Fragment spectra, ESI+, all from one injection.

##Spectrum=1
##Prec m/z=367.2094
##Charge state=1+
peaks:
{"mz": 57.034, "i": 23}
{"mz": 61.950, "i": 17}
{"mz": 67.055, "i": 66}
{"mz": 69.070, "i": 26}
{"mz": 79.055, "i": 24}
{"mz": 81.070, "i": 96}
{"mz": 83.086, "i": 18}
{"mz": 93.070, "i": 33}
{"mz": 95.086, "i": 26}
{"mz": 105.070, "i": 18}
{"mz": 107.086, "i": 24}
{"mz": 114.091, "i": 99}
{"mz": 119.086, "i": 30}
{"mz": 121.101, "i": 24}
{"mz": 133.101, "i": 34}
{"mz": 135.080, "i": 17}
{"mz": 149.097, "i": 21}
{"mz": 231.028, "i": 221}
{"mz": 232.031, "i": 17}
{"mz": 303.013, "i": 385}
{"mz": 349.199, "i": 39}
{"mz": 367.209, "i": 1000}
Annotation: Fragments with one fitting formula: 149.097 C10H13O+, 119.086 C9H11+, 114.091 C6H12NO+, 107.086 C8H11+, 95.086 C7H11+, 93.070 C7H9+, 81.070 C6H9+, 79.055 C6H7+, 69.070 C5H9+, 67.055 C5H7+. No confident formula. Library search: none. Observed at 2.8 min.

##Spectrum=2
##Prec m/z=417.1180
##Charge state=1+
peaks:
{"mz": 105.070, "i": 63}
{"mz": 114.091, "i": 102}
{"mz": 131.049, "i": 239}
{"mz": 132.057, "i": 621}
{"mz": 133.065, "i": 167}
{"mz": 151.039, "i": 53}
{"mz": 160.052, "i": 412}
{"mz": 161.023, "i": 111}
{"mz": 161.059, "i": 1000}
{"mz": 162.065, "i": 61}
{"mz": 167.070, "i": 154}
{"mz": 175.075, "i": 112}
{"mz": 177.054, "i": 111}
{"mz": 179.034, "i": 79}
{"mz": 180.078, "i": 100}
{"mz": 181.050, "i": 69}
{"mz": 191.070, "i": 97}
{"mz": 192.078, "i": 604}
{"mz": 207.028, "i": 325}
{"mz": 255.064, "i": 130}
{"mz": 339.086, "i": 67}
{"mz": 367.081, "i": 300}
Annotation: Fragments with one fitting formula: 114.091 C6H12NO+, 105.070 C8H9+. No confident formula. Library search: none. Observed at 2.9 min.

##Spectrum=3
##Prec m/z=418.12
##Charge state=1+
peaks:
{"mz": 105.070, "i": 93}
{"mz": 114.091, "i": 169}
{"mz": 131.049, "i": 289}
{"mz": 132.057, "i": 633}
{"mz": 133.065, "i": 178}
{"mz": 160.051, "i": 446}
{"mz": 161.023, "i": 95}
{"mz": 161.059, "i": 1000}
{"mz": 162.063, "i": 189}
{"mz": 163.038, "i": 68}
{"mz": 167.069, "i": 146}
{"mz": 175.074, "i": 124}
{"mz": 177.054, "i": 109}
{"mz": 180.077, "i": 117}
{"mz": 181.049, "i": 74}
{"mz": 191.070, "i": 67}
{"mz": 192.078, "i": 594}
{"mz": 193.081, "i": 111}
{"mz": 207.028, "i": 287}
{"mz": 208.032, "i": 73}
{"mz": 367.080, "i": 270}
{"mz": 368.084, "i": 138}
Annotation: C21H21O9+; most likely C21H20O9 as [M+H]+. No structure assigned. What was isolated is the M+1 isotope of that ion. (p = 0.77). Observed at 2.9 min.

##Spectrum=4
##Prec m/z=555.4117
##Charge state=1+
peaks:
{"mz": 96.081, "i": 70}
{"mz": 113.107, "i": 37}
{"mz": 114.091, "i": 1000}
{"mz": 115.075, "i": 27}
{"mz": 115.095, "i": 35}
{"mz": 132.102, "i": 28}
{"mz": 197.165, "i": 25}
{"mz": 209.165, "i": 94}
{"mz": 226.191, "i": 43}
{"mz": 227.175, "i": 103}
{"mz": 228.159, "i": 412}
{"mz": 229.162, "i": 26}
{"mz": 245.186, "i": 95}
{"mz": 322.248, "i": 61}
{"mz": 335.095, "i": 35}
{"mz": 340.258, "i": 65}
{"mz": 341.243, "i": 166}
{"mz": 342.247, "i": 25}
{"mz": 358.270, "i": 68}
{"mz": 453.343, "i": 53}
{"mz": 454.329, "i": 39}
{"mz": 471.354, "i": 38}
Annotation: Fragments with one fitting formula: 114.091 C6H12NO+, 96.081 C6H10N+. No confident formula. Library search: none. Observed at 2.8 min.

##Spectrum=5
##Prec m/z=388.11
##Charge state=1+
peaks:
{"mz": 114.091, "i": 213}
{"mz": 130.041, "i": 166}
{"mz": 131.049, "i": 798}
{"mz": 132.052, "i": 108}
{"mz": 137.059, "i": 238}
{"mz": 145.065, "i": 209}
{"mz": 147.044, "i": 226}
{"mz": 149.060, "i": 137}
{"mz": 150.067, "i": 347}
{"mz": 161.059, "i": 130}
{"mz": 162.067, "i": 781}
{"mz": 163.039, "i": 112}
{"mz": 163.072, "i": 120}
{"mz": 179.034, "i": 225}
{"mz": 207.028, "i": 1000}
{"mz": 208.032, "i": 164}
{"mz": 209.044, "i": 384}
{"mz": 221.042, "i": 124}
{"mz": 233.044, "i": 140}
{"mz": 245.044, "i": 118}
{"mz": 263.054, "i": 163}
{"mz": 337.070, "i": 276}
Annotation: [M+H]+ of C20H18O8; a weak lead is Cleomiscosin A, COc1cc(C2Oc3c(OC)cc4ccc(=O)oc4c3OC2CO)ccc1O or something close to it. What was isolated is the M+1 isotope of that ion. (p = 0.54). Observed at 2.8 min.

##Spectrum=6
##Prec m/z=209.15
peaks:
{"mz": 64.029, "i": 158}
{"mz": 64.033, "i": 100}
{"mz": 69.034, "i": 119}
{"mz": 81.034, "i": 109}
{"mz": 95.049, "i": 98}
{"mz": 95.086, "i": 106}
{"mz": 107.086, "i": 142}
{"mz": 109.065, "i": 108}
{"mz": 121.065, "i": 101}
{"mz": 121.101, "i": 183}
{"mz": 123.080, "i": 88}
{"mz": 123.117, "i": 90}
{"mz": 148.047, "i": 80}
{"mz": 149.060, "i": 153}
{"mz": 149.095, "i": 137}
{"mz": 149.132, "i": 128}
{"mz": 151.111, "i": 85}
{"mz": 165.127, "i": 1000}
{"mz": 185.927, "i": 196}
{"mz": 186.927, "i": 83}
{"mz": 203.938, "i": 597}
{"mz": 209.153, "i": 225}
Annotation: No confident formula. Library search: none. Observed at 2.8 min.

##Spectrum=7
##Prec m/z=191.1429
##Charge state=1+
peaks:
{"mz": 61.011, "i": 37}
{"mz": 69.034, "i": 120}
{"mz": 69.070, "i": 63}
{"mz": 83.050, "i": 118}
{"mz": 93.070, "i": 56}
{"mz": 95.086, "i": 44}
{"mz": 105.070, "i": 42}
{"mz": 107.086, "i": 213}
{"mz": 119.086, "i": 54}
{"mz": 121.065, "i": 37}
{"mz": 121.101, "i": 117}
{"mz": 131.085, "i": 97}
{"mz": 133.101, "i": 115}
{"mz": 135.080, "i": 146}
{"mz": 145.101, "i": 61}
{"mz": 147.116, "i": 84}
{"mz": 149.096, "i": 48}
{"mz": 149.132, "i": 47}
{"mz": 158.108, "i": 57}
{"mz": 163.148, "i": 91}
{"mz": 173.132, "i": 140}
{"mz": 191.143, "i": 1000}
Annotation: Fragments with one fitting formula: 135.080 C9H11O+, 131.085 C10H11+, 121.065 C8H9O+, 119.086 C9H11+, 107.086 C8H11+, 105.070 C8H9+, 95.086 C7H11+, 93.070 C7H9+, 83.050 C5H7O+, 69.070 C5H9+, 69.034 C4H5O+. No confident formula. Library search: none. Observed at 2.8 min.

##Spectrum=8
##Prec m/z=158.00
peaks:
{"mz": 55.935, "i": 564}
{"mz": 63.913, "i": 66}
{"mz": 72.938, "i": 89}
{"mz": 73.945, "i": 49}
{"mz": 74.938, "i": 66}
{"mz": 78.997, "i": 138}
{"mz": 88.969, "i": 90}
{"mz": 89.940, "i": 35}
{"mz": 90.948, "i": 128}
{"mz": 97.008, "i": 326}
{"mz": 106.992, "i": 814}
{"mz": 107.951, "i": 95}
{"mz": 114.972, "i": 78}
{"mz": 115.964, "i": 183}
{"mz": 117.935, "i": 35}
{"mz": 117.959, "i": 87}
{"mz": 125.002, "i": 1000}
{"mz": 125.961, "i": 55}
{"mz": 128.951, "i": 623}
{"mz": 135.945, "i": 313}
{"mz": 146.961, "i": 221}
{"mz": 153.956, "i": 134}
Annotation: Likely inorganic or metal-containing ion. (p = 0.80). Observed at 2.7 min.

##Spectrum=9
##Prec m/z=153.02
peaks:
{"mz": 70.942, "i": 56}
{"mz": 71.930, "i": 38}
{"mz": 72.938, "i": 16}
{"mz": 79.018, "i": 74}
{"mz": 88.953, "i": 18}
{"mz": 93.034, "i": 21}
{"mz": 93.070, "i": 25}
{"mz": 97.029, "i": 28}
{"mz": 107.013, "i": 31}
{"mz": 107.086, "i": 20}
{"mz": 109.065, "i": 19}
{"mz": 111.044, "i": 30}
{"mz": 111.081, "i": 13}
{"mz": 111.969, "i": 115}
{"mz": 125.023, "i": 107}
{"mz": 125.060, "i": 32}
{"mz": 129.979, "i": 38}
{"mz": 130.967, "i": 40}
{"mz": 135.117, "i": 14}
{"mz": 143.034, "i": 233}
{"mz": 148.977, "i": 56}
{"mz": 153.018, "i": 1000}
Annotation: Fragments with one fitting formula: 125.023 C6H5O3+, 97.029 C5H5O2+, 93.034 C6H5O+, 79.018 C5H3O+. No confident formula. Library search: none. Observed at 3.0 min.

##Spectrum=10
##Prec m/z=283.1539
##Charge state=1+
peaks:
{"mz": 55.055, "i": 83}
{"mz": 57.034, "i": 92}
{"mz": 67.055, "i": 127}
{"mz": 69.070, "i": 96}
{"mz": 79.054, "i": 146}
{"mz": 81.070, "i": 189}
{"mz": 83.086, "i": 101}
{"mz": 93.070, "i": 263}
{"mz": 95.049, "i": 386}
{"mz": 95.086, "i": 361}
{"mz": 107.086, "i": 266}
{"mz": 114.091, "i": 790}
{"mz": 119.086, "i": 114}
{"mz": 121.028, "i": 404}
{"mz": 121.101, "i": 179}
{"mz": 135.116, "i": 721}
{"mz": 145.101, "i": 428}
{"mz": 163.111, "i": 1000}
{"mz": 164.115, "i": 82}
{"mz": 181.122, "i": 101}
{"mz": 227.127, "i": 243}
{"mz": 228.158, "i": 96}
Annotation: Fragments with one fitting formula: 145.101 C11H13+, 119.086 C9H11+, 114.091 C6H12NO+, 107.086 C8H11+, 95.086 C7H11+, 95.049 C6H7O+, 93.070 C7H9+, 83.086 C6H11+, 81.070 C6H9+, 79.054 C6H7+, 69.070 C5H9+, 67.055 C5H7+, 57.034 C3H5O+, 55.055 C4H7+. No confident formula. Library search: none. Observed at 2.8 min.

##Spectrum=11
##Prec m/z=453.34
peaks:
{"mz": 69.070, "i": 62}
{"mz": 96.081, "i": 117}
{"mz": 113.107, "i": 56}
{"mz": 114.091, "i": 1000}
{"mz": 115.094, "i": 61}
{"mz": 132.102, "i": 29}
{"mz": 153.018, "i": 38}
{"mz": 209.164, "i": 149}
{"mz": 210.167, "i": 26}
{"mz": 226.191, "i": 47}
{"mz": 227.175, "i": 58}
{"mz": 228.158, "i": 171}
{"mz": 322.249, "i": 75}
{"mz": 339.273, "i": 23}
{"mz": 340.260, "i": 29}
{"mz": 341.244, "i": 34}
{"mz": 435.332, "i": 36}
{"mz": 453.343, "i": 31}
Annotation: Fragments with one fitting formula: 114.091 C6H12NO+, 113.107 C6H13N2+, 96.081 C6H10N+, 69.070 C5H9+. No confident formula. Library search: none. Observed at 2.8 min.

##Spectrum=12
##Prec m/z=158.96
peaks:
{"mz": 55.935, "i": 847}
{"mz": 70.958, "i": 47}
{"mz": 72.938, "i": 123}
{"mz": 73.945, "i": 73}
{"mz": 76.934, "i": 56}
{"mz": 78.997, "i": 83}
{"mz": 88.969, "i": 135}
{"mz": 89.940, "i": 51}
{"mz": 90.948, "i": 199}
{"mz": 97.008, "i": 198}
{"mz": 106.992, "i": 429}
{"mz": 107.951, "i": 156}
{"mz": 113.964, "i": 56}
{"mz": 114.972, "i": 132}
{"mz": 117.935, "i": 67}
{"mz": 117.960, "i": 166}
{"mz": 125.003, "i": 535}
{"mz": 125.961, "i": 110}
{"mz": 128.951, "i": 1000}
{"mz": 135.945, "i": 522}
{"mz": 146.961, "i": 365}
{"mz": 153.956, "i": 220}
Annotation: Likely inorganic or metal-containing ion. (p = 0.80). Observed at 3.0 min.

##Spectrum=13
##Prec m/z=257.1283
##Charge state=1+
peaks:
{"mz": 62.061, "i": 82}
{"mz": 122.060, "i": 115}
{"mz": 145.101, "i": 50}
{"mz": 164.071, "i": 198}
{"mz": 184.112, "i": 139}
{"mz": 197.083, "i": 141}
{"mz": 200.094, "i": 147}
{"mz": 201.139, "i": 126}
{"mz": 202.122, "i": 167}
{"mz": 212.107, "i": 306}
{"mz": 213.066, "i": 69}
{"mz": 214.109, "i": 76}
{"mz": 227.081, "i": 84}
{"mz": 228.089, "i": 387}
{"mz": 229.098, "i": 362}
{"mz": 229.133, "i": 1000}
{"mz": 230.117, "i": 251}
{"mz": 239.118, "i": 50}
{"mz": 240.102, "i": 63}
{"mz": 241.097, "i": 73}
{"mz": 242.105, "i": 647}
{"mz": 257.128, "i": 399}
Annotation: Fragments with one fitting formula: 122.060 C7H8NO+, 62.061 C2H8NO+. No confident formula. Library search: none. Observed at 3.0 min.

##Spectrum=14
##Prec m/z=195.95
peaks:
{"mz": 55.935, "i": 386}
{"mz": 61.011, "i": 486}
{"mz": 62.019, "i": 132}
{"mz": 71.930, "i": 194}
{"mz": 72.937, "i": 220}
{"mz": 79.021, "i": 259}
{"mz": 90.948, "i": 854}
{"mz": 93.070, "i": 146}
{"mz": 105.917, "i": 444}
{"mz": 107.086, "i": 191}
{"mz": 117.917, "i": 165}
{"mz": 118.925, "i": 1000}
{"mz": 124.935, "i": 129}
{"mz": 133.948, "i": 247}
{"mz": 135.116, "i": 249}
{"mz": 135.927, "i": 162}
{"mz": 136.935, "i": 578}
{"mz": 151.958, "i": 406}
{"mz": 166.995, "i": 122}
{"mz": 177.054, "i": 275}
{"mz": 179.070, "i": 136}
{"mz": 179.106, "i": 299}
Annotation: Probably not a sample metabolite as such: iron adduct ion, FeC4H4N4S+. (p = 0.97). Observed at 2.8 min.

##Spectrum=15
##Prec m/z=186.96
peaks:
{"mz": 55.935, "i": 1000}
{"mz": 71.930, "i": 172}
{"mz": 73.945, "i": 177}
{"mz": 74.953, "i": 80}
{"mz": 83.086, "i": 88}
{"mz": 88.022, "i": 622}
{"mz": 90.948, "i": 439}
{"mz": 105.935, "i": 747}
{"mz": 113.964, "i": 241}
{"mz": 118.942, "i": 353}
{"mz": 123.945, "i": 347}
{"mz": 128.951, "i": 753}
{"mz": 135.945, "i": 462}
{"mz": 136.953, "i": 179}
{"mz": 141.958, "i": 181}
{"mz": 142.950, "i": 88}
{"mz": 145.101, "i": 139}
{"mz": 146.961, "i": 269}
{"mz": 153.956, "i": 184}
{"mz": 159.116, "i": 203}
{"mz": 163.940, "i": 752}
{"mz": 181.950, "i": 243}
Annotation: Likely inorganic or metal-containing ion. (p = 0.80). Observed at 2.8 min.

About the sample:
Organism: Euphorbiaceae
Mass spectrometer: Q-Exactive Plus
Preparation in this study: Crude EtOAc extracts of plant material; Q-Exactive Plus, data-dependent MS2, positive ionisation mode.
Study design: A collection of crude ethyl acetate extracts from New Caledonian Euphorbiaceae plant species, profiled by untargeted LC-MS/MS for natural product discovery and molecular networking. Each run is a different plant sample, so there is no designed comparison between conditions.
Setting: New Caledonia
Extract: ethyl acetate
Material: plant crude extract
Method: Q-Exactive Plus, ddMS2, positive mode
Study: New Caledonian Euphorbiaceae part1
